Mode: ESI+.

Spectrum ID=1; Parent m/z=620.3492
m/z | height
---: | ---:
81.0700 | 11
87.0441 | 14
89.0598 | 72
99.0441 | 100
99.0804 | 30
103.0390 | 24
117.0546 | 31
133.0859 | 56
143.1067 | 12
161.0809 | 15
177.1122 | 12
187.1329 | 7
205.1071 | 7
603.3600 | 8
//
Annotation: Ion C26H54NO15+, likely [M+NH4]+ of C26H50O15; structure open. A better scan would help confirm this. Eluted at 5.7 min.
Ranked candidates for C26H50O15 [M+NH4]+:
  0.42 O=C(O)CCOCCOCCOCCOCCOCCOCCOCCOCCOCCOCCOCCC(=O)O
  0.03 COC(=O)COCCOCCOCCOCCOCCOCCOCCOCCOCCOCCOCC(=O)OC
  0.55 none of these
Fragment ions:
  81.0700 C6H9+
  87.0441 C4H7O2+
  89.0598 C4H9O2+
  99.0441 C5H7O2+
  99.0804 C6H11O+
  103.0390 C4H7O3+
  117.0546 C5H9O3+
  133.0859 C6H13O3+
  143.1067 C8H15O2+
  161.0809 C7H13O4+
  177.1122 C8H17O4+
  187.1329 C10H19O3+
  205.1071 C9H17O5+

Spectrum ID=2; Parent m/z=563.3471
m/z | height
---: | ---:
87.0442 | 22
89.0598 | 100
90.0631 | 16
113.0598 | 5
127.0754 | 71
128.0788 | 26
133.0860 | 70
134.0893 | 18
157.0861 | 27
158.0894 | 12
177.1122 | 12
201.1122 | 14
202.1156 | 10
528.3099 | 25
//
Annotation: Ion C24H52NO13+, likely [M+NH4]+ of C24H48O13; structure open. The selected precursor is its M+1 isotope peak. Eluted at 5.2 min.

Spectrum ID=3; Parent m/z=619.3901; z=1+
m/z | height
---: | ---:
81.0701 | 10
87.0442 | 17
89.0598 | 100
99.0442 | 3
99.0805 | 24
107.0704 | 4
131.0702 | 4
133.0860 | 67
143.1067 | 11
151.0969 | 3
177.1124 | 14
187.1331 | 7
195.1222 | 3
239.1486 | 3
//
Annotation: Ion formula probably C28H59O14+. Eluted at 5.6 min.
Fragment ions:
  81.0701 C6H9+
  87.0442 C4H7O2+
  89.0598 C4H9O2+
  99.0805 C6H11O+
  131.0702 C6H11O3+
  133.0860 C6H13O3+
  143.1067 C8H15O2+
  177.1124 C8H17O4+
  187.1331 C10H19O3+

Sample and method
Source given for the study: environmental samples
Acquired on: Q Exactive
Study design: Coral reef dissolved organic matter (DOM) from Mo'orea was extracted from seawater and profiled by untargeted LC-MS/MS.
Setting: coral reef, Mo'orea
Method: Q Exactive LC-MS/MS, PPL extract
Material: seawater DOM (PPL extract)
Data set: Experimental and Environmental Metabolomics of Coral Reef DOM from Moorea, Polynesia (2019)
